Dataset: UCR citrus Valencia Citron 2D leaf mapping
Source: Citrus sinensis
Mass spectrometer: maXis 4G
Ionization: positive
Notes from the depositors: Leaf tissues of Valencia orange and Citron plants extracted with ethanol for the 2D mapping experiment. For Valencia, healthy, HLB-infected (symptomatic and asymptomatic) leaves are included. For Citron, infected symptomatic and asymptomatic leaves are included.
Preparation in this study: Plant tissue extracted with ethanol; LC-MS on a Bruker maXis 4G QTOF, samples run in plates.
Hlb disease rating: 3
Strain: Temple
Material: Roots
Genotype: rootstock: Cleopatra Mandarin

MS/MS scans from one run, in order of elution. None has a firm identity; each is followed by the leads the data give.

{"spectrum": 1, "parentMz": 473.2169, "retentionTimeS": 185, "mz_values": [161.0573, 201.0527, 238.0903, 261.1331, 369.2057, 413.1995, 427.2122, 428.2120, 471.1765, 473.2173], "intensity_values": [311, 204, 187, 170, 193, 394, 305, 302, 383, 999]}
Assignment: Tentative composition C26H33O8+. This scan alone may not settle the call.

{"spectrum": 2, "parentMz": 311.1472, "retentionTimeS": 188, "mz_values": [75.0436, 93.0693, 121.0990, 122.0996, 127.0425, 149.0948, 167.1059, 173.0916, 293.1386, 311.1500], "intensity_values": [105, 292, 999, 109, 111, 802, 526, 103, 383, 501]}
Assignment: Precursor loses C6H10O5 to 149.0948. Ranked ion formulas (unconfirmed): C16H23O6+ (score 0.89, explains 54%). The first would be C16H22O6 as [M+H]+. Under C16H23O6+: assigned ions: 293.1386 C16H21O5+, 167.1059 C10H15O2+, 149.0948 C10H13O+, 121.0990 C9H13+, 93.0693 C7H9+, 75.0436 C3H7O2+.

{"spectrum": 3, "parentMz": 455.1884, "retentionTimeS": 188, "mz_values": [101.9849, 121.0995, 209.1508, 311.1468, 351.1441, 352.1486, 367.0657, 369.1519, 370.1530, 455.1878], "intensity_values": [28, 32, 43, 29, 47, 34, 26, 652, 106, 999], "ion": ["", "C9H13+", "", "", "C18H23O7+", "", "", "", "", "C20H32NaO10+ (precursor)"]}
Assignment: Tentative composition C20H32NaO10+. Estimated probability 0.69.

{"spectrum": 4, "parentMz": 455.1886, "retentionTimeS": 189, "mz_values": [121.0975, 207.1337, 211.0736, 309.1344, 351.1374, 369.0827, 369.1494, 370.1574, 434.6660, 455.1881], "intensity_values": [28, 28, 29, 32, 58, 39, 520, 117, 29, 999], "ion": ["", "C11H20NaO2+", "C14H11O2+", "", "C16H24NaO7+", "", "", "", "", "C20H32NaO10+ (precursor)"]}
Assignment: Likely formula C20H32O10 ([M+Na]+, ion C20H32NaO10+). This scan alone may not settle the call. Estimated probability 0.76.

{"spectrum": 5, "parentMz": 311.1471, "retentionTimeS": 190, "mz_values": [121.1012, 123.0778, 131.0856, 145.0461, 149.0947, 170.0295, 187.0620, 251.0656, 293.1373, 309.1455], "intensity_values": [398, 166, 140, 177, 999, 136, 147, 136, 173, 140], "ion": ["C9H13+", "", "C10H11+", "", "C10H13O+", "", "", "", "C16H21O5+", ""]}
Assignment: Likely formula C16H22O6 ([M+H]+, ion C16H23O6+). This scan alone may not settle the call. Estimated probability 0.78.

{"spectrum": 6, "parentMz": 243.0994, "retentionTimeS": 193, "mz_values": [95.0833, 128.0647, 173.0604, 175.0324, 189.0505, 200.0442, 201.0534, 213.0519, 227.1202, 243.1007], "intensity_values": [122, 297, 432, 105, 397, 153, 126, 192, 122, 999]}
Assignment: Tentative composition C15H15O3+. This scan alone may not settle the call.

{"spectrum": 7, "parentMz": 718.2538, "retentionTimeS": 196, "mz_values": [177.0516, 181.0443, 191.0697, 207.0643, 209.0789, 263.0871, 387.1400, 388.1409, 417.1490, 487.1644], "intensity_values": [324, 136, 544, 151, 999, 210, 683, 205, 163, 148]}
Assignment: Ranked ion formulas (unconfirmed): C29H45NNaO18+ (score 0.21, explains 100%).

{"spectrum": 8, "parentMz": 651.2274, "retentionTimeS": 197, "mz_values": [127.0397, 137.0585, 177.0540, 223.0593, 325.1049, 347.0744, 348.0837, 385.1265, 471.1482, 472.1515], "intensity_values": [213, 999, 515, 226, 266, 811, 328, 876, 858, 216], "ion": ["", "C8H9O2+", "C10H9O3+", "C11H11O5+", "C19H17O5+", "C17H15O8+", "", "C21H21O7+", "C21H27O12+", ""]}
Assignment: Tentative composition C31H39O15+. Estimated probability 0.60.
Chance of each structure for C31H38O15 [M+H]+: 10% COc1cc(C2Oc3c(OC)cc(C=CC(=O)OCC4OC(OC(C)(C)C(=O)O)C(O)C(O)C4O)cc3C2CO)cc(OC)c1O (in silico) | 90% not listed

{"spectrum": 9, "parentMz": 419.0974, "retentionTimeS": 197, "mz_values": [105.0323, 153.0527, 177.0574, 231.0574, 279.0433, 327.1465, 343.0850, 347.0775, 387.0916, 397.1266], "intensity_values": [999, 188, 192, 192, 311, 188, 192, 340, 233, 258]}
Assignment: Ion formula C20H19O10+; adduct and structure open. This scan alone may not settle the call. Some main peaks are unassigned, so the spectrum may be mixed.

{"spectrum": 10, "parentMz": 491.1193, "retentionTimeS": 200, "mz_values": [137.0603, 145.0276, 175.0315, 177.0542, 178.0538, 263.1284, 267.0615, 311.1287, 317.0691, 325.1030], "intensity_values": [73, 163, 34, 999, 107, 39, 40, 47, 37, 37], "ion": ["", "C9H5O2+", "", "C10H9O3+", "", "", "C16H11O4+", "", "", ""]}
Assignment: Tentative composition C23H23O12+. Estimated probability 0.82.

{"spectrum": 11, "parentMz": 369.1169, "retentionTimeS": 203, "mz_values": [119.0479, 147.0415, 158.9987, 167.0738, 175.0378, 207.0630, 208.0691, 310.0660, 351.1083, 369.1173], "intensity_values": [50, 180, 51, 51, 237, 999, 50, 70, 188, 271], "ion": ["C8H7O+", "C9H7O2+", "", "", "C10H7O3+", "C11H11O4+", "", "", "", "C17H21O9+ (precursor)"]}
Assignment: Likely formula C17H20O9 ([M+H]+, ion C17H21O9+). Estimated probability 0.84.

{"spectrum": 12, "parentMz": 207.0638, "retentionTimeS": 203, "mz_values": [119.0457, 147.0437, 148.0483, 149.0226, 175.0369, 176.0416, 177.0535, 184.9718, 198.9547, 207.0637], "intensity_values": [183, 186, 52, 72, 554, 112, 119, 203, 60, 999], "ion": ["", "C9H7O2+", "", "C8H5O3+", "C10H7O3+", "", "C10H9O3+", "", "", "C11H11O4+ (precursor)"]}
Assignment: Tentatively Sinapic acid, COc1cc(C=CC(=O)O)cc(OC)c1O (C11H12O5, [M+H-H2O]+). This scan alone may not settle the call. Estimated probability 0.55.
Chance of each structure for C11H12O5 [M+H-H2O]+: 55% Sinapic acid, COc1cc(C=CC(=O)O)cc(OC)c1O | 45% not listed

{"spectrum": 13, "parentMz": 419.0984, "retentionTimeS": 208, "mz_values": [105.0326, 163.0736, 251.0543, 279.0552, 297.0587, 298.0579, 306.0839, 323.0795, 383.0779, 401.0860], "intensity_values": [999, 50, 182, 76, 114, 52, 53, 63, 49, 69], "ion": ["C7H5O+", "C10H11O2+", "C12H11O6+", "", "C13H13O8+", "", "", "", "", "C20H17O9+"]}
Assignment: Tentative composition C20H19O10+. This scan alone may not settle the call. Estimated probability 0.79.

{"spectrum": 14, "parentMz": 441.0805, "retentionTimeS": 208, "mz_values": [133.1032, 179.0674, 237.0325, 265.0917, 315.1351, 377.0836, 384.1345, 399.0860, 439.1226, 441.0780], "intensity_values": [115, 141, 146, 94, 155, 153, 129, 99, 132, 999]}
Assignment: Tentative composition C20H18NaO10+. Another ion of the same compound would help confirm this.

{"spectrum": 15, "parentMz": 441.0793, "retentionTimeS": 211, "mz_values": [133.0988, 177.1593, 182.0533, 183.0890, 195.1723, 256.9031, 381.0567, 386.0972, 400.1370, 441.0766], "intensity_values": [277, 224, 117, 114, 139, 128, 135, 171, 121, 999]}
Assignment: Tentative composition C20H18NaO10+. Another ion of the same compound would help confirm this.

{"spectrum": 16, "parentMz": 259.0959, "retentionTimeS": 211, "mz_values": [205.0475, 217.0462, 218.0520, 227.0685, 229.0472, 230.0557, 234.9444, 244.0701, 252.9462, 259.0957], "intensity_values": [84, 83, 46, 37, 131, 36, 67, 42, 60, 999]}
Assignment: Ion formula C15H15O4+; adduct and structure open.

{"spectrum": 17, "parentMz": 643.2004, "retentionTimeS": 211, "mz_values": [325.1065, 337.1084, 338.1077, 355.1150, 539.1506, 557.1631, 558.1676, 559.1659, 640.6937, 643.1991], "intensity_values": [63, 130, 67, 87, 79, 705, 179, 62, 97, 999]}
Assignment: [M+Na]+ of C30H36O14; a weak lead is COc1cc(C2Oc3c(OC)cc(C=CC(=O)OCC4OC(OC(C)(C)C(=O)O)C(O)C(O)C4O)cc3C2CO)ccc1O or something close to it. Likely class: 2-arylbenzofuran flavonoids. Estimated probability 0.60.
Chance of each structure for C30H36O14 [M+Na]+: 60% COc1cc(C2Oc3c(OC)cc(C=CC(=O)OCC4OC(OC(C)(C)C(=O)O)C(O)C(O)C4O)cc3C2CO)ccc1O | 40% not listed

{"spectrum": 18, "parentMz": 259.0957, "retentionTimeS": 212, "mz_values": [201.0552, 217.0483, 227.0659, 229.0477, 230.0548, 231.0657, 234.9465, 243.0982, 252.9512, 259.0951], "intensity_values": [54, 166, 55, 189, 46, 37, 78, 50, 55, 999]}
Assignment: Ion formula C15H15O4+; adduct and structure open.

{"spectrum": 19, "parentMz": 643.2014, "retentionTimeS": 213, "mz_values": [337.1016, 357.1235, 471.1017, 517.1794, 539.1405, 557.1636, 558.1664, 559.1752, 640.6990, 643.2001], "intensity_values": [83, 67, 45, 48, 40, 558, 238, 53, 61, 999], "ion": ["", "", "C27H19O8+", "C28H30NaO8+", "", "", "", "", "", "C30H36NaO14+ (precursor)"]}
Assignment: [M+Na]+ of C30H36O14; a weak lead is COc1cc(C2Oc3c(OC)cc(C=CC(=O)OCC4OC(OC(C)(C)C(=O)O)C(O)C(O)C4O)cc3C2CO)ccc1O or something close to it. Estimated probability 0.59.
Chance of each structure for C30H36O14 [M+Na]+: 59% COc1cc(C2Oc3c(OC)cc(C=CC(=O)OCC4OC(OC(C)(C)C(=O)O)C(O)C(O)C4O)cc3C2CO)ccc1O | 41% not listed

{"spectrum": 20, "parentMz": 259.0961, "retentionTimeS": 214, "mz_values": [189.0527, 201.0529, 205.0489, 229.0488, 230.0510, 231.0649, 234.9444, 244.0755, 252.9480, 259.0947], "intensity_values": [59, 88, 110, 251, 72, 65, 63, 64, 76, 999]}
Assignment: Ion formula C15H15O4+; adduct and structure open.

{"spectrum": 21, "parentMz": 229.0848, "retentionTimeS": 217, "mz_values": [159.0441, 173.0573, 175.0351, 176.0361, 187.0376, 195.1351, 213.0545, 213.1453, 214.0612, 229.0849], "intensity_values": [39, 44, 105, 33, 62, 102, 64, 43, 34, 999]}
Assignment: Tentative composition C14H13O3+.

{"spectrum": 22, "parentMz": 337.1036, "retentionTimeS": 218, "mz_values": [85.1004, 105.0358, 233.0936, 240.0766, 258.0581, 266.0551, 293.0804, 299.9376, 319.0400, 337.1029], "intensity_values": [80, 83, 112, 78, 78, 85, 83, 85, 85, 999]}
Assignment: Tentative composition C20H17O5+. This scan alone may not settle the call.

{"spectrum": 23, "parentMz": 400.1604, "retentionTimeS": 222, "mz_values": [134.0595, 135.0620, 152.0742, 177.0518, 207.0657, 296.1115, 297.1154, 350.1155, 378.2977, 400.1562], "intensity_values": [999, 45, 37, 35, 39, 102, 81, 31, 34, 139], "ion": ["C8H8NO+", "", "", "", "", "C14H18NO6+", "C11H21O9+", "", "", "C18H26NO9+ (precursor)"]}
Assignment: Tentative composition C18H26NO9+. Estimated probability 0.58.
Chance of each structure for C18H25NO9 [M+H]+: 11% CNc1ccccc1C(=O)OCC1OC(OC(C)(C)C(=O)O)C(O)C(O)C1O (in silico) | 89% not listed

{"spectrum": 24, "parentMz": 567.3508, "retentionTimeS": 224, "mz_values": [224.1035, 242.1133, 318.0967, 327.2014, 328.2059, 355.1957, 426.2724, 454.2637, 539.3582, 567.3498], "intensity_values": [257, 645, 374, 264, 124, 387, 114, 218, 113, 999], "ion": ["", "", "", "", "", "C16H27N4O5+", "C25H36N3O3+", "", "", "C27H47N6O7+ (precursor)"]}
Assignment: Likely formula C27H46N6O7 ([M+H]+, ion C27H47N6O7+). Estimated probability 0.75.
Chance of each structure for C27H46N6O7 [M+H]+: 20% Cyclo(glycylleucylvalylleucylprolylseryl), CC(C)CC1N=C(O)C(C(C)C)N=C(O)C(CC(C)C)N=C(O)CN=C(O)C(CO)N=C(O)C2CCCN2C1=O | 80% not listed

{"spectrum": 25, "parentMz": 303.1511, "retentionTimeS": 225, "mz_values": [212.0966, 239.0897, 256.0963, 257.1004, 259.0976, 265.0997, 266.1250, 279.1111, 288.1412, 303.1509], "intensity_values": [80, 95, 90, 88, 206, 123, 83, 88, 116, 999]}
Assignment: No confident match or formula.

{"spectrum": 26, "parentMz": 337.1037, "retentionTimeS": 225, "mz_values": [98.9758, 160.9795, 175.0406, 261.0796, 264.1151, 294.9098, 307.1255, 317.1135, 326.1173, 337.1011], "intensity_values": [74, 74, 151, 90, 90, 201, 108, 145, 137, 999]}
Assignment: Tentative composition C20H17O5+. This scan alone may not settle the call.

{"spectrum": 27, "parentMz": 567.3496, "retentionTimeS": 226, "mz_values": [167.0727, 224.1022, 242.1122, 327.2032, 337.1083, 426.2604, 454.2530, 454.2712, 539.3544, 567.3511], "intensity_values": [90, 139, 227, 234, 119, 88, 76, 106, 93, 999], "ion": ["", "C10H14N3O3+", "C10H16N3O4+", "C20H27N2O2+", "", "", "C22H36N3O7+", "", "C26H47N6O6+", "C27H47N6O7+ (precursor)"]}
Assignment: Tentative composition C27H47N6O7+. This scan alone may not settle the call. Estimated probability 0.69.
Chance of each structure for C27H46N6O7 [M+H]+: 24% Cyclo(glycylleucylvalylleucylprolylseryl), CC(C)CC1N=C(O)C(C(C)C)N=C(O)C(CC(C)C)N=C(O)CN=C(O)C(CO)N=C(O)C2CCCN2C1=O | 76% not listed

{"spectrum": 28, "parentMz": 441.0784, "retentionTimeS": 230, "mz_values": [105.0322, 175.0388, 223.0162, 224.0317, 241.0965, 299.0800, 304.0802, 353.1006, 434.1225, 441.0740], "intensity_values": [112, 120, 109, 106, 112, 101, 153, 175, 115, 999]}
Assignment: Tentative composition C20H18NaO10+. Another ion of the same compound would help confirm this.

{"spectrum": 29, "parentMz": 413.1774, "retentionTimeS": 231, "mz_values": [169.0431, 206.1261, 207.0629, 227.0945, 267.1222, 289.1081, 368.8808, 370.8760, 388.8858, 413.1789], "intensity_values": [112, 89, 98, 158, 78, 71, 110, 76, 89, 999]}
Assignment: Tentative composition C18H30NaO9+. This scan alone may not settle the call.

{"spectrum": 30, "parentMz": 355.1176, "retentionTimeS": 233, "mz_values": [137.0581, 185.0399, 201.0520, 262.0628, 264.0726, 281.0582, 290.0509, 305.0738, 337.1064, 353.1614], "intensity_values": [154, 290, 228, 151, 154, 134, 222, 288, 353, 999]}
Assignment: Tentative composition C20H19O6+. Some main peaks are unassigned, so the spectrum may be mixed.

{"spectrum": 31, "parentMz": 376.1476, "retentionTimeS": 236, "mz_values": [130.0634, 131.0709, 170.0603, 289.1185, 312.1187, 362.1476, 366.6848, 367.1469, 369.1058, 376.1462], "intensity_values": [221, 34, 73, 17, 23, 62, 17, 22, 18, 999], "ion": ["C9H8N+", "", "", "", "", "", "", "", "", "C22H22N3OS+ (precursor)"]}
Assignment: Tentative composition C22H22N3OS+. This scan alone may not settle the call. Estimated probability 0.71.

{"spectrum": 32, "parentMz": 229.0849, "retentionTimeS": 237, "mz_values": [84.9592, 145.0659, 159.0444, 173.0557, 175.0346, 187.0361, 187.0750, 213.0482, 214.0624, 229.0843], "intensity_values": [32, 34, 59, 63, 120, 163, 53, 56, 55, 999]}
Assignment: Tentative composition C14H13O3+.

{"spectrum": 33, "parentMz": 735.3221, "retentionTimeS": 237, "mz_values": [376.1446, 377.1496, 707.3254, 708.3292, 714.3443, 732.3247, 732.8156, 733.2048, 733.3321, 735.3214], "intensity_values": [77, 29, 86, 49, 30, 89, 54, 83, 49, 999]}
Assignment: Tentative composition C37H44N8NaO7+. This scan alone may not settle the call.

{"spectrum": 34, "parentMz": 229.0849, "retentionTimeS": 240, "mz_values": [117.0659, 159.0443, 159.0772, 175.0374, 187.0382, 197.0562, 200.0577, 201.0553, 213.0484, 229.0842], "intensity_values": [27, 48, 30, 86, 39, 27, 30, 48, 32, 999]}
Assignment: Tentative composition C14H13O3+.
